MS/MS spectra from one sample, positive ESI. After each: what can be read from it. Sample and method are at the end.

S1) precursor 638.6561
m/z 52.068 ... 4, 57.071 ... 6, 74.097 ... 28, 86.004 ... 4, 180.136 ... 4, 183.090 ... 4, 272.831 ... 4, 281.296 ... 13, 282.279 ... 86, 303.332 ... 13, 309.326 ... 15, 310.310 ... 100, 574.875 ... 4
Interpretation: Tentative formulas, best first: C40H84N3O2+ (46% of fragment height). It comes off at 11.8 min.

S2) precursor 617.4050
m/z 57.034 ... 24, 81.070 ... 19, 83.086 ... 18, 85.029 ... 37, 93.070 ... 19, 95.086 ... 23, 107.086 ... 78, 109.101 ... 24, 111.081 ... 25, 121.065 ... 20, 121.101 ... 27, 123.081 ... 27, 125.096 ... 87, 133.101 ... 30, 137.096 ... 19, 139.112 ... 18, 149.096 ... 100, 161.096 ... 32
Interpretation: Best ion formula, uncertain: C36H57O8+. It comes off at 11.5 min.
Peak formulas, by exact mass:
- 57.034 C3H5O+
- 81.070 C6H9+
- 83.086 C6H11+
- 85.029 C4H5O2+
- 93.070 C7H9+
- 95.086 C7H11+
- 107.086 C8H11+
- 109.101 C8H13+
- 111.081 C7H11O+
- 121.065 C8H9O+
- 121.101 C9H13+
- 123.081 C8H11O+
- 125.096 C8H13O+
- 133.101 C10H13+
- 137.096 C9H13O+
- 139.112 C9H15O+
- 149.096 C10H13O+
- 161.096 C11H13O+

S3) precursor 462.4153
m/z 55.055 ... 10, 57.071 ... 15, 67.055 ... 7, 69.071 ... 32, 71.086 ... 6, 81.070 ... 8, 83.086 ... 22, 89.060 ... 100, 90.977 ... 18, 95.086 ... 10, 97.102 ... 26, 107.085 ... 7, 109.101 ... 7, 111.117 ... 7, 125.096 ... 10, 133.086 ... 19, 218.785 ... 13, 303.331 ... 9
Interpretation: Tentatively 2-[2-[2-(2-octadec-9-enoxyethoxy)ethoxy]ethoxy]ethanol, CCCCCCCCC=CCCCCCCCCOCCOCCOCCOCCO or a related isomer (C26H52O5, [M+NH4]+). Likely class: Organooxygen compounds. It comes off at 11.4 min.
Chance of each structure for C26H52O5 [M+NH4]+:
- 2-[2-[2-(2-octadec-9-enoxyethoxy)ethoxy]ethoxy]ethanol, CCCCCCCCC=CCCCCCCCCOCCOCCOCCOCCO 60%
- other 40%
Peak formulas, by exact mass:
- 55.055 C4H7+
- 57.071 C4H9+
- 67.055 C5H7+
- 69.071 C5H9+
- 71.086 C5H11+
- 81.070 C6H9+
- 83.086 C6H11+
- 95.086 C7H11+
- 97.102 C7H13+
- 107.085 C8H11+
- 109.101 C8H13+
- 111.117 C8H15+
- 125.096 C8H13O+

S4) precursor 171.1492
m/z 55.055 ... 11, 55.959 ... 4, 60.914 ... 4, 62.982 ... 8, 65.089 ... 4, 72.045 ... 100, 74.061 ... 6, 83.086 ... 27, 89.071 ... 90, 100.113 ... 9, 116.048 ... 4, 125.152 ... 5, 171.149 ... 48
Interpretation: Ion C9H19N2O+, likely [M+H]+ of C9H18N2O; structure open. It comes off at 11.6 min.
Chance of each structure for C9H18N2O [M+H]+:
- 3-Cyclohexyl-1,1-dimethylurea, CN(C)C(=O)NC1CCCCC1 15%
- other 85%
Peak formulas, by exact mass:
- 55.055 C4H7+ (loss of C5H12N2O)
- 72.045 C3H6NO+ (loss of C6H13N)
- 74.061 C3H8NO+ (loss of C6H11N)
- 83.086 C6H11+ (loss of C3H8N2O)
- 89.071 C3H9N2O+ (loss of C6H10)
- 100.113 C6H14N+ (loss of C3H5NO)
- 171.149 precursor

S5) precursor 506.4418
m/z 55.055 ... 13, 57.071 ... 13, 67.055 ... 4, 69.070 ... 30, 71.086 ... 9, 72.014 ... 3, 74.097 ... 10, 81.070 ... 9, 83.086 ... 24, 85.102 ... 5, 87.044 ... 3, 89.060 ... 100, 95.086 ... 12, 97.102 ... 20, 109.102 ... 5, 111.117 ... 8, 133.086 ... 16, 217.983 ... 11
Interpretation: Tentatively CCCCCCCCC=CCCCCCCCCOCCOCCOCCOCCOCCO or a related isomer (C28H56O6, [M+NH4]+). It comes off at 11.4 min.
Chance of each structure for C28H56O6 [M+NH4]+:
- CCCCCCCCC=CCCCCCCCCOCCOCCOCCOCCOCCO 60%
- other 40%
Peak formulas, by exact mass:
- 55.055 C4H7+
- 57.071 C4H9+
- 69.070 C5H9+
- 71.086 C5H11+
- 81.070 C6H9+
- 83.086 C6H11+
- 85.102 C6H13+
- 95.086 C7H11+
- 97.102 C7H13+
- 109.102 C8H13+
- 111.117 C8H15+

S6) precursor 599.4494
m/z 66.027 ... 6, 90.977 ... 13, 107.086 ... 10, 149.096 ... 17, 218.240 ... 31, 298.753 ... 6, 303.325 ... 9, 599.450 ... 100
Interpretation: Best ion formula, uncertain: C32H64NaO8+. Another ion of the same compound would help confirm this. It comes off at 11.4 min.

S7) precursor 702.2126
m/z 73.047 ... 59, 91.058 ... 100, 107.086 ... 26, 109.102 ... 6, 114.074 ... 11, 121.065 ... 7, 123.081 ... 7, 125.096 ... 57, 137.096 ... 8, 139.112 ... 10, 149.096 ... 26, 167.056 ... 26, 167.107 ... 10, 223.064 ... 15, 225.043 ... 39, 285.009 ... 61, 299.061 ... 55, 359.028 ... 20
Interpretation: Likely siloxane background ion. It comes off at 11.5 min.

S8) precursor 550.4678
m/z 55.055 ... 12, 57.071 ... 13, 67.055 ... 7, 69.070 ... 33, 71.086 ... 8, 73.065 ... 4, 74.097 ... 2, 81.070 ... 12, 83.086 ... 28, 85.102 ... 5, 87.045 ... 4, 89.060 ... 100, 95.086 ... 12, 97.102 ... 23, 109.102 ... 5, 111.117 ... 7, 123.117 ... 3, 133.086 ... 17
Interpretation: Tentatively CCCCCCCCC=CCCCCCCCCOCCOCCOCCOCCOCCOCCO or a related isomer (C30H60O7, [M+NH4]+). Likely class: Organooxygen compounds. It comes off at 11.4 min.
Chance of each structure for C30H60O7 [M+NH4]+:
- CCCCCCCCC=CCCCCCCCCOCCOCCOCCOCCOCCOCCO 63%
- other 37%
Peak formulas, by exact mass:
- 55.055 C4H7+
- 57.071 C4H9+
- 67.055 C5H7+
- 69.070 C5H9+
- 71.086 C5H11+
- 73.065 C4H9O+
- 81.070 C6H9+
- 83.086 C6H11+
- 85.102 C6H13+
- 95.086 C7H11+
- 97.102 C7H13+
- 109.102 C8H13+
- 111.117 C8H15+

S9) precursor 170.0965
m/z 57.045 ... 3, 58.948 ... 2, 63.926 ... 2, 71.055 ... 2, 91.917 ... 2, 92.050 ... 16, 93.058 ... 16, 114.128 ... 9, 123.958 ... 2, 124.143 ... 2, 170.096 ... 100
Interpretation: The ion is C12H12N+. Likely class: Benzene and substituted derivatives. A better scan would help confirm this. It comes off at 11.7 min.
Peak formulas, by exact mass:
- 92.050 C6H6N+ (loss of C6H6)
- 93.058 C6H7N+•
- 170.096 precursor

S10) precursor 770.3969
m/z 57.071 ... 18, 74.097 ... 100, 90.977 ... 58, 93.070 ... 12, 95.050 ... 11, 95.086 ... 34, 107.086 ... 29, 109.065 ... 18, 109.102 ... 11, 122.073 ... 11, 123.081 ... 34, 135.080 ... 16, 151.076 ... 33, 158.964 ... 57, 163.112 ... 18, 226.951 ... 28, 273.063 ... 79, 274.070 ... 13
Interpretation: Fragments with one fitting formula: 163.112 C11H15O+, 151.076 C9H11O2+, 135.080 C9H11O+, 123.081 C8H11O+, 109.102 C8H13+, 109.065 C7H9O+, 107.086 C8H11+, 95.086 C7H11+, 95.050 C6H7O+, 93.070 C7H9+, 74.097 C4H12N+. It comes off at 11.8 min.

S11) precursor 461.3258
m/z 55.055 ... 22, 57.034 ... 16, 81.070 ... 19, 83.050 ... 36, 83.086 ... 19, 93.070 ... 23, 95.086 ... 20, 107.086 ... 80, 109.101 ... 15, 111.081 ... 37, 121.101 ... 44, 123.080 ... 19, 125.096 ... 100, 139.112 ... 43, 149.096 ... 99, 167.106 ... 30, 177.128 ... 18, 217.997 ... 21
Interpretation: Best ion formula, uncertain: C28H45O5+. It comes off at 11.5 min.
Peak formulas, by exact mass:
- 55.055 C4H7+
- 57.034 C3H5O+
- 81.070 C6H9+
- 83.050 C5H7O+
- 83.086 C6H11+
- 93.070 C7H9+
- 95.086 C7H11+
- 107.086 C8H11+
- 109.101 C8H13+
- 111.081 C7H11O+
- 121.101 C9H13+
- 123.080 C8H11O+
- 125.096 C8H13O+
- 139.112 C9H15O+
- 149.096 C10H13O+
- 167.106 C10H15O2+
- 177.128 C12H17O+

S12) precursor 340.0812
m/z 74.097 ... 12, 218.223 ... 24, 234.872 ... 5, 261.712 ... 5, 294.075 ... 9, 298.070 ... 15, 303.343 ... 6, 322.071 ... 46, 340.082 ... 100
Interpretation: Best ion formula, uncertain: C18H14NO6+. A better scan would help confirm this. It comes off at 11.6 min.

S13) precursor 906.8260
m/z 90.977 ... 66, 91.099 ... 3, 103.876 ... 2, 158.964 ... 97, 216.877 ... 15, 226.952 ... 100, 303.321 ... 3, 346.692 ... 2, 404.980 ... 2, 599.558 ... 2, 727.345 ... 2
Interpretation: Likely salt cluster ion: C13H13O26Na14+. A better scan would help confirm this. It comes off at 11.8 min.

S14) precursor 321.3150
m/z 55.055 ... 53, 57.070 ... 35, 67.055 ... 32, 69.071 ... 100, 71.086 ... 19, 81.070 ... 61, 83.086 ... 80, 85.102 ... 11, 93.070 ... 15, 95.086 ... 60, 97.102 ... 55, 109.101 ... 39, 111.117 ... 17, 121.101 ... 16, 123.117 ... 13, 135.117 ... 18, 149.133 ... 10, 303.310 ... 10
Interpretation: Ion C22H41O+, likely [M+H-H2O]+ of C22H42O2; structure open. Likely class: Fatty Acyls. It comes off at 11.8 min.
Peak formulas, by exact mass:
- 55.055 C4H7+
- 57.070 C4H9+
- 67.055 C5H7+
- 69.071 C5H9+
- 71.086 C5H11+
- 81.070 C6H9+
- 83.086 C6H11+
- 85.102 C6H13+
- 93.070 C7H9+
- 95.086 C7H11+
- 97.102 C7H13+
- 109.101 C8H13+
- 111.117 C8H15+
- 121.101 C9H13+
- 123.117 C9H15+ (loss of C13H26O)
- 135.117 C10H15+ (loss of C12H26O)
- 149.133 C11H17+ (loss of C11H24O)

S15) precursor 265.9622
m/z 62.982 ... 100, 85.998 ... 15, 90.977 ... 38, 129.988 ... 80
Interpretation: Likely inorganic or metal-containing ion. It comes off at 11.5 min.

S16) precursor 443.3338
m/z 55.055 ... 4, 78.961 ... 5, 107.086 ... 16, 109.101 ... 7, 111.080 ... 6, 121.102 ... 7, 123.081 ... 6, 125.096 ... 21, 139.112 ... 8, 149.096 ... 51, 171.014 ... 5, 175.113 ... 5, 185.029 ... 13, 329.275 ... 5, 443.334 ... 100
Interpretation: Fragments with one fitting formula: 149.096 C10H13O+, 139.112 C9H15O+, 125.096 C8H13O+, 123.081 C8H11O+, 121.102 C9H13+, 111.080 C7H11O+, 109.101 C8H13+, 107.086 C8H11+. It comes off at 11.5 min.

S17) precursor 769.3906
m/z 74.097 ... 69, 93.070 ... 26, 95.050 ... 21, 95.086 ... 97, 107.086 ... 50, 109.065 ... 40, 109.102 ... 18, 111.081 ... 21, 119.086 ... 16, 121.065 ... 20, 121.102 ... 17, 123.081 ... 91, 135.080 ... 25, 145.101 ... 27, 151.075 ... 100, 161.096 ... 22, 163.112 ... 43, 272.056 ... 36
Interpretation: Tentatively CCCNCc1c2c(O)c3c(O)c(C)c4c(c3c1O)C(=O)C(C)(OC=CC(OC)C(C)C(OC(C)=O)C(C)C(O)C(C)C(O)C(C)C=CC=C(C)C(=O)N2)O4 or a related isomer (C41H56N2O12, [M+H]+). It comes off at 11.6 min.
Chance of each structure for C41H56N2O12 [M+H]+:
- CCN(CC)C(=O)COc1cc2c(O)c3c(O)c(C)c4c(c13)C(=O)C(C)(OC=CC(OC)C(C)C(O)C(C)C(O)C(C)C(O)C(C)C=CC=C(C)C(=O)N2)O4 29%
- CCCNCc1c2c(O)c3c(O)c(C)c4c(c3c1O)C(=O)C(C)(OC=CC(OC)C(C)C(OC(C)=O)C(C)C(O)C(C)C(O)C(C)C=CC=C(C)C(=O)N2)O4 7%
- other 64%
Peak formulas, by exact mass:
- 74.097 C4H12N+
- 93.070 C7H9+
- 95.050 C6H7O+
- 95.086 C7H11+
- 107.086 C8H11+
- 109.065 C7H9O+
- 109.102 C8H13+
- 111.081 C7H11O+
- 119.086 C9H11+
- 121.065 C8H9O+
- 121.102 C9H13+
- 123.081 C8H11O+
- 135.080 C9H11O+
- 145.101 C11H13+
- 151.075 C9H11O2+
- 161.096 C11H13O+
- 163.112 C11H15O+
- 272.056 C14H10NO5+

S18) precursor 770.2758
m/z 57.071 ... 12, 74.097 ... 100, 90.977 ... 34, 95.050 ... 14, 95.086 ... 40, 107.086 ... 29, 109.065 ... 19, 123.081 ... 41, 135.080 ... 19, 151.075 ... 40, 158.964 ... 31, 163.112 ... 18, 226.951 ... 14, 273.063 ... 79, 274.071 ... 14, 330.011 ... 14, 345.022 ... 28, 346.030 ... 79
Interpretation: Fragments with one fitting formula: 163.112 C11H15O+, 135.080 C9H11O+, 123.081 C8H11O+, 109.065 C7H9O+, 107.086 C8H11+, 95.086 C7H11+, 95.050 C6H7O+, 74.097 C4H12N+. It comes off at 11.6 min.

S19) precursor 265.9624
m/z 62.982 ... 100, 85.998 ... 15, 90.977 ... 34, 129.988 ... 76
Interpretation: Likely inorganic or metal-containing ion. It comes off at 11.9 min.

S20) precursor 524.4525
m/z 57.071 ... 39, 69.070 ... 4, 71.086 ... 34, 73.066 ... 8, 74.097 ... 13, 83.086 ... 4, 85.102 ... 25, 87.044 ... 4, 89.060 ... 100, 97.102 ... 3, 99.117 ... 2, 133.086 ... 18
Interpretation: Tentatively CCCCCCCCCCCCCCCCOCCOCCOCCOCCOCCOCCO or a related isomer (C28H58O7, [M+NH4]+). Likely class: Organooxygen compounds. It comes off at 11.4 min.
Chance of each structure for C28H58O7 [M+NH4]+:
- CCCCCCCCCCCCCCCCOCCOCCOCCOCCOCCOCCO 67%
- other 33%
Peak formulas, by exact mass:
- 57.071 C4H9+
- 69.070 C5H9+
- 71.086 C5H11+
- 73.066 C4H9O+
- 85.102 C6H13+

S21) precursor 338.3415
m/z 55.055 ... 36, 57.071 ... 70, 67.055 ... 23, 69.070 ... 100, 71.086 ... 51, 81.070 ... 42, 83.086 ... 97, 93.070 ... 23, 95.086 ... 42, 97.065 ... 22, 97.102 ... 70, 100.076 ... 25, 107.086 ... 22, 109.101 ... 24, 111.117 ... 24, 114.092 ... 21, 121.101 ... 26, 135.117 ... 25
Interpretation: Ion C22H44NO+, likely [M+H]+ of C22H43NO; structure open. Likely class: Fatty Acyls. It comes off at 11.7 min.
Peak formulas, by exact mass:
- 55.055 C4H7+
- 57.071 C4H9+
- 67.055 C5H7+
- 69.070 C5H9+
- 71.086 C5H11+
- 81.070 C6H9+
- 83.086 C6H11+
- 93.070 C7H9+
- 95.086 C7H11+
- 97.065 C6H9O+
- 97.102 C7H13+
- 100.076 C5H10NO+
- 107.086 C8H11+
- 109.101 C8H13+
- 111.117 C8H15+
- 114.092 C6H12NO+
- 121.101 C9H13+
- 135.117 C10H15+

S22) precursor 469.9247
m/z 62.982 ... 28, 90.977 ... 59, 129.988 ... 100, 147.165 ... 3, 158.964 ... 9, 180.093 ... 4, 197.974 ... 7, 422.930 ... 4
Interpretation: Likely inorganic or metal-containing ion. It comes off at 11.7 min.

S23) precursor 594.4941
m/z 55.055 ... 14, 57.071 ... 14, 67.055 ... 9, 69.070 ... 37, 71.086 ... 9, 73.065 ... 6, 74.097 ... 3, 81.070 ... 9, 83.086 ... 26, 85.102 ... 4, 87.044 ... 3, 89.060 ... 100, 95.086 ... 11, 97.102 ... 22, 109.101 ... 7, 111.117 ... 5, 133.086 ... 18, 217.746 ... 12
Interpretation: Tentatively CCCCCCCCC=CCCCCCCCCOCCOCCOCCOCCOCCOCCOCCO or a related isomer (C32H64O8, [M+NH4]+). It comes off at 11.4 min.
Chance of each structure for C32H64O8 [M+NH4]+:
- CCCCCCCCC=CCCCCCCCCOCCOCCOCCOCCOCCOCCOCCO 60%
- other 40%
Peak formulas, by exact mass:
- 55.055 C4H7+
- 57.071 C4H9+
- 67.055 C5H7+
- 69.070 C5H9+
- 71.086 C5H11+
- 73.065 C4H9O+
- 81.070 C6H9+
- 83.086 C6H11+
- 95.086 C7H11+
- 97.102 C7H13+
- 109.101 C8H13+
- 111.117 C8H15+

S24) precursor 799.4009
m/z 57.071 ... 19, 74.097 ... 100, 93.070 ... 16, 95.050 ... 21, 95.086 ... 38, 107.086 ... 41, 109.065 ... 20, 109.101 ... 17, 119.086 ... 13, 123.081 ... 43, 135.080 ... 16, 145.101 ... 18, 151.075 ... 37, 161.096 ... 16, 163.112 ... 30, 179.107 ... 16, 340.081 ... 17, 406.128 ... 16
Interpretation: Best ion formula, uncertain: C42H59N2O13+. It comes off at 11.6 min.
Peak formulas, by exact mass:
- 57.071 C4H9+
- 74.097 C4H12N+
- 93.070 C7H9+
- 95.050 C6H7O+
- 95.086 C7H11+
- 107.086 C8H11+
- 109.065 C7H9O+
- 109.101 C8H13+
- 119.086 C9H11+
- 123.081 C8H11O+
- 135.080 C9H11O+
- 145.101 C11H13+
- 151.075 C9H11O2+
- 161.096 C11H13O+
- 163.112 C11H15O+
- 179.107 C11H15O2+
- 340.081 C18H14NO6+
- 406.128 C23H20NO6+

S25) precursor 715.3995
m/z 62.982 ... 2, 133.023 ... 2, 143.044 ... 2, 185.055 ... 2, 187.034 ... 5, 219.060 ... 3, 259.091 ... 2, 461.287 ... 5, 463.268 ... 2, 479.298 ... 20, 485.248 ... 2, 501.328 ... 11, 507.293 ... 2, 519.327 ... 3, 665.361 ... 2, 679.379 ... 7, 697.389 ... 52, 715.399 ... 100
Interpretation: Mass differences fit H2O to 697.389, 2 H2O to 679.379. It comes off at 11.5 min.

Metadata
Instrument: Q Exactive HF
Preparation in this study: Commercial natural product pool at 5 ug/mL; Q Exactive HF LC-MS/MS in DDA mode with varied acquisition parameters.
Material: commercial natural products pool
Dose: 5 ug/mL
Method: DDA, NCE 40
Study: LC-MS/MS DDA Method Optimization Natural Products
